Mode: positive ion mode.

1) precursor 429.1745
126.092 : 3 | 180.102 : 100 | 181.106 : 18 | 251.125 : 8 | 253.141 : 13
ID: Composition C18H30NaO10+; not identified further. This scan alone may not settle the call. Some main peaks are unassigned, so the spectrum may be mixed. RT = 220 s

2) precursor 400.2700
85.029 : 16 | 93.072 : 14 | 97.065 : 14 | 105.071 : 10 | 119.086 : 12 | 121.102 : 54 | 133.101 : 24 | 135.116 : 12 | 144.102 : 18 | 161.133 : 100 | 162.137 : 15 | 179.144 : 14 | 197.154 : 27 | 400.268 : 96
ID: Ranked ion formulas (unconfirmed): C21H38NO6+ 0.55. If C21H38NO6+: fragment formulas: 197.154 C12H21O2+, 179.144 C12H19O+, 161.133 C12H17+, 135.116 C10H15+, 133.101 C10H13+, 121.102 C9H13+, 119.086 C9H11+, 105.071 C8H9+, 97.065 C6H9O+, 85.029 C4H5O2+. RT = 240 s

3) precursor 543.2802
141.019 : 30 C6H5O4+ | 159.029 : 11 C6H7O5+ | 161.096 : 12 C11H13O+ | 253.196 : 34 C19H25+ | 269.191 : 11 C19H25O+ | 271.206 : 77 C19H27O+ | 272.209 : 16 | 283.207 : 15 C20H27O+ | 295.206 : 19 C21H27O+ | 313.217 : 38 C21H29O2+ | 329.212 : 28 C21H29O3+ | 331.227 : 100 C21H31O3+ | 332.231 : 25 | 347.223 : 31 C21H31O4+
ID: Tentatively Cortolone-3-glucuronide, CC12CC(OC3OC(C(=O)O)C(O)C(O)C3O)CCC1CCC1C2C(=O)CC2(C)C1CCC2(O)C(O)CO or a related isomer (C27H42O11, [M+H]+). Likely class: Steroids and steroid derivatives. Estimated probability 0.51. RT = 239 s.
Ranked candidates for C27H42O11 [M+H]+: CC12CCC(OC3OC(C(=O)O)C(O)C(O)C3O)CC1CCC1C2C(=O)CC2(C)C1CCC2(O)C(O)CO 0.23 | Cortolone-3-glucuronide, CC12CC(OC3OC(C(=O)O)C(O)C(O)C3O)CCC1CCC1C2C(=O)CC2(C)C1CCC2(O)C(O)CO 0.13 | CC12CCC(O)CC1CCC1C2C(O)CC2(C)C1CCC2(O)C(=O)COC1OC(C(=O)O)C(O)C(O)C1O 0.05 | none of these 0.59

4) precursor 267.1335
84.081 : 5 C5H10N+ | 130.051 : 4 C5H8NO3+ | 130.087 : 4 C6H12NO2+ | 134.097 : 100 C9H12N+ | 135.100 : 11 | 151.076 : 5 C9H11O2+ | 161.108 : 23 C10H13N2+ | 162.092 : 19 C10H12NO+ | 163.075 : 3 | 197.082 : 3 | 197.129 : 11 C10H17N2O2+ loss of C3H2O2
ID: C13H19N2O4+; most likely C13H18N2O4 as [M+H]+. No structure assigned. This scan alone may not settle the call. Estimated probability 0.71. RT = 200 s.
Ranked candidates for C13H18N2O4 [M+H]+: CC(=O)NC(CCCCn1cccc1C=O)C(=O)O (in silico) 0.14 | none of these 0.86

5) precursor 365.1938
84.082 : 73 C5H10N+ | 95.086 : 21 C7H11+ | 121.066 : 21 C8H9O+ | 123.081 : 100 C8H11O+ | 124.085 : 13 | 130.087 : 43 C6H12NO2+ | 147.114 : 34 C6H15N2O2+ | 171.084 : 65 C9H15OS+ | 219.088 : 53 C10H19OS2+ | 254.156 : 36 | 269.190 : 14 | 317.190 : 31 C15H29N2O3S+ loss of CH4S | 363.177 : 16 | 365.193 : 23 precursor
ID: C16H33N2O3S2+; most likely C16H32N2O3S2 as [M+H]+. No structure assigned. Estimated probability 0.74. RT = 230 s.
Ranked candidates for C16H32N2O3S2 [M+H]+: CSCCC(CCCCC(=O)NCCCCC(N)C(=O)O)SC (in silico) 0.18 | none of these 0.82

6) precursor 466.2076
112.076 : 4 | 137.060 : 16 C8H9O2+ | 152.107 : 5 C9H14NO+ | 171.044 : 3 | 175.076 : 4 C11H11O2+ | 201.055 : 2 | 203.071 : 100 C12H11O3+ | 204.075 : 14 | 288.160 : 79 C17H22NO3+ | 289.163 : 16 | 290.173 : 6 | 293.174 : 5 | 345.184 : 2 | 464.193 : 4
ID: C23H32NO9+; most likely C23H31NO9 as [M+H]+. No structure assigned. This scan alone may not settle the call. Estimated probability 0.83. RT = 234 s.
Ranked candidates for C23H31NO9 [M+H]+: COc1cc(CCC=CC(=O)N2CCCCC2)ccc1OC1OC(C(=O)O)C(O)C(O)C1O (in silico) 0.15 | none of these 0.85

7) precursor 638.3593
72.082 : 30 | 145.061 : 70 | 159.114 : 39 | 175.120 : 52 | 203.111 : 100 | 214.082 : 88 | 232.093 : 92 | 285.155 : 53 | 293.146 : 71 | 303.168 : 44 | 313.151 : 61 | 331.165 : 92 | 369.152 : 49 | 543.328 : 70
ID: Low-mass fragments fit 145.061 C5H9N2O3+, 72.082 C4H10N+. RT = 215 s

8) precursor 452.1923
86.097 : 15 C5H12N+ | 112.076 : 8 C6H10NO+ | 123.044 : 2 | 131.050 : 4 C9H7O+ | 149.060 : 11 C9H9O2+ | 154.123 : 2 | 274.144 : 2 | 276.160 : 100 C16H22NO3+ | 277.163 : 18 | 278.174 : 7
ID: C22H30NO9+; most likely C22H29NO9 as [M+H]+. No structure assigned. Likely class: Organooxygen compounds. Estimated probability 0.73. RT = 231 s

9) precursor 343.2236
81.071 : 20 C6H9+ | 85.029 : 100 C4H5O2+ | 95.086 : 22 C7H11+ | 107.086 : 18 C8H11+ | 123.117 : 16 C9H15+ | 135.119 : 27 | 144.102 : 31 C7H14NO2+ | 148.112 : 40 C10H14N+ | 153.129 : 18 C10H17O+ | 163.114 : 30 | 165.127 : 24 C11H17O+ | 181.124 : 15 C11H17O2+ | 198.058 : 16 | 343.224 : 43 precursor
ID: C17H31N2O5+; most likely C17H30N2O5 as [M+H]+. No structure assigned. This scan alone may not settle the call. Estimated probability 0.75. RT = 216 s

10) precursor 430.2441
99.044 : 7 C5H7O2+ | 115.040 : 10 C5H7O3+ | 123.116 : 14 | 133.099 : 7 | 159.067 : 44 C7H11O4+ | 163.075 : 8 C10H11O2+ | 180.100 : 7 | 216.124 : 100 C10H18NO4+ | 217.126 : 19 | 242.139 : 7 C12H20NO4+ | 253.145 : 21 | 255.102 : 14 | 255.158 : 6 | 430.242 : 12 precursor
ID: Ion formula probably C21H36NO8+. Estimated probability 0.57. RT = 207 s

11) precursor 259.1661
83.060 : 7 C4H7N2+ | 84.045 : 42 C4H6NO+ | 93.069 : 2 | 95.086 : 25 C7H11+ | 96.089 : 2 | 101.071 : 5 C4H9N2O+ | 102.055 : 3 | 129.066 : 6 C5H9N2O2+ | 130.050 : 100 C5H8NO3+ | 130.123 : 10 C7H16NO+ | 131.053 : 4 | 147.077 : 14 C5H11N2O3+
ID: Tentatively 4-methylhexanoylglutamine, CCC(C)CCC(=O)NC(CCC(N)=O)C(=O)O or a related isomer (C12H22N2O4, [M+H]+). Likely class: Carboxylic acids and derivatives. Estimated probability 0.52. RT = 198 s.
Ranked candidates for C12H22N2O4 [M+H]+: Gln-C7:0, CCCCCCC(=O)NC(CCC(N)=O)C(=O)O 0.30 | 4-methylhexanoylglutamine, CCC(C)CCC(=O)NC(CCC(N)=O)C(=O)O 0.14 | CC(C)CCCC(=O)NC(CCC(N)=O)C(=O)O (in silico) 0.04 | none of these 0.52

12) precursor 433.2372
85.029 : 27 C4H5O2+ | 86.097 : 13 C5H12N+ | 130.086 : 8 | 131.049 : 12 C9H7O+ | 151.110 : 10 | 163.040 : 100 C9H7O3+ | 164.045 : 9 | 195.137 : 10 | 205.123 : 11 C13H17O2+ | 207.104 : 9 | 228.064 : 34 C10H12O6+• | 253.142 : 25 | 257.081 : 31 C7H17N2O6S+ | 433.235 : 28 precursor
ID: Ion formula probably C20H37N2O6S+. This scan alone may not settle the call. Estimated probability 0.72. RT = 202 s

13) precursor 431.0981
85.029 : 8 C4H5O2+ | 123.045 : 13 C7H7O2+ | 144.103 : 4 | 163.039 : 10 C9H7O3+ | 163.075 : 6 C10H11O2+ | 189.053 : 6 | 201.122 : 6 | 221.154 : 3 | 252.161 : 4 | 253.144 : 8 | 255.066 : 100 C15H11O4+ | 256.070 : 18 | 257.080 : 25 | 290.140 : 6
ID: C21H19O10+; most likely C21H18O10 as [M+H]+. No structure assigned. This scan alone may not settle the call. Estimated probability 0.84. RT = 196 s

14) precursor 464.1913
86.097 : 9 C5H12N+ | 112.076 : 6 C6H10NO+ | 137.060 : 13 C8H9O2+ | 163.076 : 10 C10H11O2+ | 165.055 : 6 C9H9O3+ | 193.050 : 7 C10H9O4+ | 201.055 : 11 C12H9O3+ | 203.071 : 74 C12H11O3+ | 204.073 : 11 | 211.060 : 9 C10H11O5+ | 288.160 : 92 C17H22NO3+ | 289.164 : 19 | 290.176 : 100 C17H24NO3+ | 291.178 : 11
ID: C23H30NO9+; most likely C23H29NO9 as [M+H]+. No structure assigned. Likely class: Organooxygen compounds. Estimated probability 0.87. RT = 240 s.
Ranked candidates for C23H29NO9 [M+H]+: COc1cc(C=CC=CC(=O)N2CCCCC2)ccc1OC1OC(C(=O)O)C(O)C(O)C1O (in silico) 0.20 | none of these 0.80

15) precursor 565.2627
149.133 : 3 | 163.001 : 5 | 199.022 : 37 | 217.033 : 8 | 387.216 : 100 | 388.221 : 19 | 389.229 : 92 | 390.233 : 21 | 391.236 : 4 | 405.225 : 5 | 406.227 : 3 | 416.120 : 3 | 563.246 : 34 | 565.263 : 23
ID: C27H42NaO11+; most likely C27H42O11 as [M+Na]+. No structure assigned. RT = 240 s

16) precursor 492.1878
107.050 : 55 C7H7O+ | 133.064 : 100 C9H9O+ | 137.060 : 22 C8H9O2+ | 141.019 : 27 C6H5O4+ | 145.066 : 21 C10H9O+ | 161.133 : 32 C12H17+ | 173.131 : 18 | 221.153 : 19 | 263.107 : 38 C18H15O2+ | 281.117 : 58 C18H17O3+ | 282.121 : 21 | 299.130 : 49 C18H19O4+ | 394.308 : 19 | 412.327 : 26
ID: Tentatively Enterolactone 3'-glucuronide, O=C1OCC(Cc2cccc(O)c2)C1Cc1cccc(OC2OC(C(=O)O)C(O)C(O)C2O)c1 or a related isomer (C24H26O10, [M+NH4]+). Estimated probability 0.58. RT = 229 s.
Ranked candidates for C24H26O10 [M+NH4]+: Enterolactone 3''-glucuronide, O=C1OCC(Cc2cccc(OC3OC(C(=O)O)C(O)C(O)C3O)c2)C1Cc1cccc(O)c1 0.09 | Enterolactone 3'-glucuronide, O=C1OCC(Cc2cccc(O)c2)C1Cc1cccc(OC2OC(C(=O)O)C(O)C(O)C2O)c1 0.06 | none of these 0.85

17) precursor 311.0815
85.029 : 7 C4H5O2+ | 92.050 : 16 C6H6N+ | 108.045 : 36 C6H6NO+ | 154.062 : 11 C6H8N3O2+ | 155.069 : 8 | 156.012 : 44 C6H6NO2S+ | 156.077 : 100 C6H10N3O2+ | 157.080 : 7 | 167.107 : 5 C10H15O2+ | 173.058 : 8 | 218.024 : 10 C6H8N3O4S+ loss of C6H7N | 230.080 : 5 | 245.104 : 15 C12H13N4O2+ loss of H2O2S | 311.081 : 21 precursor
ID: [M+H]+ of C12H14N4O4S, probably Sulfadimethoxine, COc1cc(NS(=O)(=O)c2ccc(N)cc2)nc(OC)n1. Likely class: Benzene and substituted derivatives. Estimated probability 0.79. RT = 233 s.
Ranked candidates for C12H14N4O4S [M+H]+: Sulfadimethoxine, COc1cc(NS(=O)(=O)c2ccc(N)cc2)nc(OC)n1 0.79 | sulphamoprine, COc1cc(OC)nc(NS(=O)(=O)c2ccc(N)cc2)n1 0.09 | Sulfadoxine, COc1ncnc(NS(=O)(=O)c2ccc(N)cc2)c1OC 0.05 | none of these 0.07

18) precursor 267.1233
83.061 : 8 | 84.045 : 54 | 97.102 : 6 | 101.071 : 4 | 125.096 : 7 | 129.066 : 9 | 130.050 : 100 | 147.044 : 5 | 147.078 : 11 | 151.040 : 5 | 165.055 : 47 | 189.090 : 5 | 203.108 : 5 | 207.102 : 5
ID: Composition C14H19O5+; not identified further. This ion alone may not settle the call. Some main peaks are unassigned, so the spectrum may be mixed. RT = 212 s

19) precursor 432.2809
87.045 : 5 C4H7O2+ | 89.060 : 94 C4H9O2+ | 90.064 : 6 | 131.070 : 3 | 133.086 : 100 C6H13O3+ | 134.090 : 7 | 177.112 : 29 C8H17O4+ | 221.139 : 4 C10H21O5+ | 255.066 : 21 | 256.070 : 3 | 257.080 : 4 | 371.227 : 3 | 415.254 : 12 C18H39O10+ loss of NH3 | 416.257 : 3
ID: [M+NH4]+ of C18H38O10, probably Nonaethylene glycol, OCCOCCOCCOCCOCCOCCOCCOCCOCCO. Likely class: Organooxygen compounds. Estimated probability 0.87. RT = 180 s.
Ranked candidates for C18H38O10 [M+NH4]+: Nonaethylene glycol, OCCOCCOCCOCCOCCOCCOCCOCCOCCO 0.87 | none of these 0.13

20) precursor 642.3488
158.081 : 8 C7H12NO3+ | 199.148 : 7 C15H19+ | 209.133 : 9 C16H17+ | 213.164 : 6 C16H21+ | 227.144 : 10 C16H19O+ | 319.244 : 20 C24H31+ | 337.253 : 50 C24H33O+ | 338.259 : 9 | 412.285 : 100 C26H38NO3+ | 413.288 : 31 | 430.295 : 22 C26H40NO4+ | 431.293 : 6 | 463.286 : 9 C30H39O4+ | 465.247 : 5
ID: Tentatively CC(CCC(=O)NCC(=O)O)C1CCC2C3C(O)CC4CC(OC5OC(C(=O)O)C(O)C(O)C5O)CCC4(C)C3CC(O)C12C or a related isomer (C32H51NO12, [M+H]+). Likely class: Steroids and steroid derivatives. Estimated probability 0.52. RT = 230 s.
Ranked candidates for C32H51NO12 [M+H]+: CC(CCC(=O)NCC(=O)O)C1CCC2C3C(O)CC4CC(OC5OC(C(=O)O)C(O)C(O)C5O)CCC4(C)C3CC(O)C12C 0.18 | CC(CCC(=O)NCC(=O)O)C1CCC2C3CCC4CC(OC5OC(C(=O)O)C(O)C(O)C5O)CC(O)C4(C)C3CC(O)C12C 0.04 | CC(CCC(=O)NCC(=O)O)C1CCC2C3C(O)CC4CC(O)CCC4(C)C3CC(OC3OC(C(=O)O)C(O)C(O)C3O)C12C (in silico) 0.03 | none of these 0.75

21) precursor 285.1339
85.029 : 7 C4H5O2+ | 123.080 : 4 | 147.045 : 6 C9H7O2+ | 149.095 : 3 | 153.054 : 15 C8H9O3+ | 165.056 : 100 C9H9O3+ | 166.058 : 9 | 189.090 : 6 | 193.051 : 4 | 203.107 : 8 C13H15O2+ loss of CH6O4 | 207.102 : 27 C12H15O3+ loss of C2H6O3 | 208.103 : 3 | 211.062 : 5 | 221.119 : 4
ID: Tentatively Cc1c(CCCC(C)O)oc(CCC(=O)O)c1C(=O)O (C14H20O6, [M+H]+). Estimated probability 0.57. RT = 212 s.
Ranked candidates for C14H20O6 [M+H]+: Cc1c(CCCC(C)O)oc(CCC(=O)O)c1C(=O)O 0.57 | none of these 0.43

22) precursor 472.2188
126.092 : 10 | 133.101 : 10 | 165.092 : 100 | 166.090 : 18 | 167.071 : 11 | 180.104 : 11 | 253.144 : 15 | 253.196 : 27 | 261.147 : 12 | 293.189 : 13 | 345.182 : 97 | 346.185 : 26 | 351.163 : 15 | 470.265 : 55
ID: Ion formula probably C22H34NO10+. RT = 237 s

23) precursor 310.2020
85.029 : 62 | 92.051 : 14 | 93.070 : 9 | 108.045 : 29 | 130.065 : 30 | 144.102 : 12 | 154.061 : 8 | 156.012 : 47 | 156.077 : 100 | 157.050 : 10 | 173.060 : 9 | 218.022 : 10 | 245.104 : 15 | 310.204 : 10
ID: Composition C17H28NO4+; not identified further. This scan alone may not settle the call. RT = 232 s

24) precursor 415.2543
87.044 : 11 C4H7O2+ | 89.060 : 89 C4H9O2+ | 123.118 : 10 C9H15+ | 133.066 : 10 C9H9O+ | 133.086 : 100 C6H13O3+ | 134.089 : 10 | 145.052 : 17 | 153.055 : 12 C8H9O3+ | 175.073 : 14 | 177.112 : 23 C8H17O4+ | 202.107 : 54 | 231.057 : 10 | 239.127 : 11 | 241.142 : 15
ID: [M+H]+ of C18H38O10, probably Nonaethylene glycol, OCCOCCOCCOCCOCCOCCOCCOCCOCCO. Likely class: Organooxygen compounds. Estimated probability 0.82. RT = 180 s.
Ranked candidates for C18H38O10 [M+H]+: Nonaethylene glycol, OCCOCCOCCOCCOCCOCCOCCOCCOCCO 0.82 | COCOCOCCCOCOCCCOCOCCCOCCOCCO 0.04 | OCCOCCOCCOCC(COCCO)COCCOCCOCCO 0.04 | none of these 0.10

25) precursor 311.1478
83.086 : 3 | 126.091 : 6 | 136.054 : 2 | 151.077 : 11 C9H11O2+ | 153.055 : 3 | 154.063 : 16 C8H10O3+• | 164.048 : 2 | 166.087 : 4 | 169.087 : 11 C9H13O3+ | 182.058 : 11 C9H10O4+• | 197.081 : 100 C10H13O4+ | 198.085 : 10 | 309.132 : 9 | 311.148 : 4 precursor
ID: C16H23O6+; most likely C16H22O6 as [M+H]+. No structure assigned. Estimated probability 0.75. RT = 217 s.
Ranked candidates for C16H22O6 [M+H]+: COC1=C(OC)C(=O)C(CCC(C)CCC(=O)O)=C(C)C1=O 0.23 | COc1c(O)c(C)c2c(c1OC)OC(C)(CCC(=O)O)CC2 0.14 | none of these 0.63

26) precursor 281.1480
85.029 : 100 C4H5O2+ | 91.055 : 7 C7H7+ | 95.087 : 16 C7H11+ | 119.086 : 10 C9H11+ | 129.072 : 8 | 134.096 : 10 C9H12N+ | 144.104 : 8 | 152.034 : 8 C7H6NO3+ | 157.101 : 8 | 165.994 : 7 | 182.058 : 8 | 197.079 : 13 C8H14NaO4+ loss of C4H8N2 | 225.110 : 12 C10H18NaO4+ loss of C2H4N2 | 281.144 : 20
ID: Tentatively 4-methylhexanoylglutamine, CCC(C)CCC(=O)NC(CCC(N)=O)C(=O)O or a related isomer (C12H22N2O4, [M+Na]+). Likely class: Carboxylic acids and derivatives. This ion alone may not settle the call. Estimated probability 0.52. RT = 198 s

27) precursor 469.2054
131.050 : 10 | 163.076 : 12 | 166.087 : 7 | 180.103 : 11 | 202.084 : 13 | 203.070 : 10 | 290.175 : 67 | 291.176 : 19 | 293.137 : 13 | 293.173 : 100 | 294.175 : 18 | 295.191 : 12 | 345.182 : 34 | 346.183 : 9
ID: Ion formula probably C21H34NaO10+. This ion alone may not settle the call. RT = 234 s

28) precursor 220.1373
79.056 : 17 | 81.070 : 30 C6H9+ | 83.049 : 7 C5H7O+ | 83.086 : 70 C6H11+ | 91.055 : 6 C7H7+ | 97.102 : 100 C7H13+ | 98.104 : 9 | 101.098 : 6 | 105.071 : 6 C8H9+ | 107.086 : 33 C8H11+ | 115.057 : 21 C6H11S+ | 125.096 : 73 C8H13O+ loss of C2H9NOS | 143.107 : 16 C8H15O2+ loss of C2H7NS | 203.111 : 16 C10H19O2S+ loss of NH3
ID: Ion formula probably C10H22NO2S+. This spectrum alone may not be enough to confirm it. Estimated probability 0.80. RT = 214 s

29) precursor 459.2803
87.045 : 8 C4H7O2+ | 89.060 : 100 C4H9O2+ | 90.065 : 8 | 110.074 : 4 | 131.071 : 3 | 133.087 : 87 C6H13O3+ | 134.090 : 5 | 151.076 : 5 C9H11O2+ | 177.112 : 23 C8H17O4+ | 221.140 : 3 | 246.137 : 6 | 249.115 : 2 | 287.146 : 2 | 316.153 : 5
ID: [M+H]+ of C20H42O11, probably decaethylene glycol, OCCOCCOCCOCCOCCOCCOCCOCCOCCOCCO. Likely class: Organooxygen compounds. Estimated probability 0.88. RT = 187 s.
Ranked candidates for C20H42O11 [M+H]+: decaethylene glycol, OCCOCCOCCOCCOCCOCCOCCOCCOCCOCCO 0.88 | none of these 0.12

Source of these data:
Source: Homo sapiens
MS platform: maXis
Treatment: before probiotic supplement
Method: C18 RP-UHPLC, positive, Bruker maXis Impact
Material: urine
Clinical group: pregnant
Title: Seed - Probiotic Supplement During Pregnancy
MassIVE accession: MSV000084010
